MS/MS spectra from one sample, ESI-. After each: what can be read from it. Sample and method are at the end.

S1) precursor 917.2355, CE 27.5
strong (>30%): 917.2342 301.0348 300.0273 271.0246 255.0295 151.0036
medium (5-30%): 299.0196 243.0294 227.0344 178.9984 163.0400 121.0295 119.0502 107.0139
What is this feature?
C42H45O23-; most likely C42H46O23 as [M-H]-. No structure assigned. Class: Flavonoids.
Candidates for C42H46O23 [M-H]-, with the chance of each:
  CC1OC(OCC2OC(Oc3c(-c4ccc(O)c(O)c4)oc4cc(O)cc(O)c4c3=O)C(OC3OC(COC(=O)C=Cc4ccc(O)cc4)C(O)C(O)C3O)C(O)C2O)C(O)C(O)C1O: 10%
  CC1OC(OCC2OC(Oc3c(-c4ccc(O)c(O)c4)oc4cc(O)cc(O)c4c3=O)C(OC(=O)C=Cc3ccc(O)cc3)C(OC3OC(CO)C(O)C(O)C3O)C2O)C(O)C(O)C1O: 6%
  not listed: 84%
Fragment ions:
  119.0502 C8H7O-
  121.0295 C7H5O2-
  163.0400 C9H7O3-
  243.0294 C13H7O5-
  300.0273 C15H8O7-•
  917.2342 C42H45O23- precursor

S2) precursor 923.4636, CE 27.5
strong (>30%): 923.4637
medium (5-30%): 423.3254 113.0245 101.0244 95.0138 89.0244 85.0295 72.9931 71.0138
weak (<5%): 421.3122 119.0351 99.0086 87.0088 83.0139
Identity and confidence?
Tentatively CC1OC(OC2C(OC3C(OC4CCC5(C)C(CCC6(C)C5CC=C5C7CC8(C)CC(OC8=O)C7(C)CCC56C)C4(C)CO)OC(C(=O)O)C(O)C3O)OCC(O)C2O)C(O)C(O)C1O or a related isomer (C47H72O18, [M-H]-).
Candidates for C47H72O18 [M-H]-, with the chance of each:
  CC1OC(OC2C(OC3C(OC4CCC5(C)C(CCC6(C)C5CC=C5C7CC8(C)CC(OC8=O)C7(C)CCC56C)C4(C)CO)OC(C(=O)O)C(O)C3O)OCC(O)C2O)C(O)C(O)C1O: 33%
  Picfeltarraenin IV, CC(C)C1=CC(=O)C(C)(C2C(O)CC3(C)C4CC=C5C(CCC(OC6OCC(O)C(OC7OC(CO)C(O)C(O)C7OC7OC(C)C(O)C(O)C7O)C6O)C5(C)C)C4(C)C(=O)CC23C)O1: 7%
  not listed: 60%
Fragment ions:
  71.0138 C3H3O2-
  72.9931 C2HO3-
  83.0139 C4H3O2-
  85.0295 C4H5O2-
  87.0088 C3H3O3-
  89.0244 C3H5O3-
  95.0138 C5H3O2-
  99.0086 C4H3O3-
  101.0244 C4H5O3-
  113.0245 C5H5O3-
  119.0351 C4H7O4-
  421.3122 C29H41O2-
  923.4637 C47H71O18- precursor

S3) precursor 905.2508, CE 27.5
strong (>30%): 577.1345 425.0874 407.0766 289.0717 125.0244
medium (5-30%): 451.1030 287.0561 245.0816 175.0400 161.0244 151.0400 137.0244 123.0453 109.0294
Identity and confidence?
Small ions: 125.0244 C6H5O3-, 123.0453 C7H7O2-, 109.0294 C6H5O2-.

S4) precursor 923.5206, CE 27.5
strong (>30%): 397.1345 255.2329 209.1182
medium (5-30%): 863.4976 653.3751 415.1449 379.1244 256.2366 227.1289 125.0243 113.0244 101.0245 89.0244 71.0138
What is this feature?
Small ions: 113.0244 C5H5O3-, 101.0245 C4H5O3-, 89.0244 C3H5O3-, 71.0138 C3H3O2-.

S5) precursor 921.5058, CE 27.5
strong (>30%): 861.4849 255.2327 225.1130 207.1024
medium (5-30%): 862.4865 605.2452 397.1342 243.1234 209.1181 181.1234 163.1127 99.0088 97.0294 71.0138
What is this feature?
Best ion formula, uncertain: C45H77O19-.
Fragment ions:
  71.0138 C3H3O2-
  97.0294 C5H5O2-
  99.0088 C4H3O3-
  163.1127 C11H15O-
  181.1234 C11H17O2-
  207.1024 C12H15O3-
  209.1181 C12H17O3-
  225.1130 C12H17O4-
  243.1234 C12H19O5-
  255.2327 C16H31O2-
  605.2452 C27H41O15-
  861.4849 C43H73O17- (loss of C2H4O2)

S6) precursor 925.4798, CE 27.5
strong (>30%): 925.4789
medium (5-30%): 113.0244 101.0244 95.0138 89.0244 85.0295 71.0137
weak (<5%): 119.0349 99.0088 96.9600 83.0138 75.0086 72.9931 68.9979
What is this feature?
Tentatively CC1(C)CCC2(C(=O)O)CCC3(C)C(=CCC4C5(C)CCC(OC6OC(C(=O)O)C(O)C(OC7OCC(O)C(O)C7O)C6OC6OC(CO)C(O)C(O)C6O)C(C)(C)C5CCC43C)C2C1 or a related isomer (C47H74O18, [M-H]-).
Fragment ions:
  68.9979 C3HO2-
  71.0137 C3H3O2-
  72.9931 C2HO3-
  75.0086 C2H3O3-
  83.0138 C4H3O2-
  85.0295 C4H5O2-
  89.0244 C3H5O3-
  95.0138 C5H3O2-
  99.0088 C4H3O3-
  101.0244 C4H5O3-
  113.0244 C5H5O3-
  119.0349 C4H7O4-
  925.4789 C47H73O18- precursor

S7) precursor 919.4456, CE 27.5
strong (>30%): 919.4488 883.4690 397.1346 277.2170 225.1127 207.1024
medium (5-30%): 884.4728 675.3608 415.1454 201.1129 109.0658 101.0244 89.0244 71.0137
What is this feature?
Precursor loses HCl to 883.4690. Small ions: 109.0658 C7H9O-, 101.0244 C4H5O3-, 89.0244 C3H5O3-, 71.0137 C3H3O2-.

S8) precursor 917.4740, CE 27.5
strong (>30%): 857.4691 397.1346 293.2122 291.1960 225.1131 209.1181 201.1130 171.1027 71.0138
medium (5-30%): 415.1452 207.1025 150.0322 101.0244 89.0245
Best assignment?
Best ion formula, uncertain: C45H73O19-.
Fragment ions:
  71.0138 C3H3O2-
  89.0245 C3H5O3-
  101.0244 C4H5O3-
  150.0322 C8H6O3-•
  171.1027 C9H15O3-
  201.1130 C10H17O4-
  207.1025 C12H15O3-
  209.1181 C12H17O3-
  225.1131 C12H17O4-
  291.1960 C18H27O3-
  293.2122 C18H29O3-
  397.1346 C15H25O12-
  415.1452 C15H27O13-

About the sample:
Species named by the depositors: Camellia sinensis
MS platform: Q Exactive
Dataset: Reference metabolome of Camellia sinensis, several tissues, redundant spectra removed
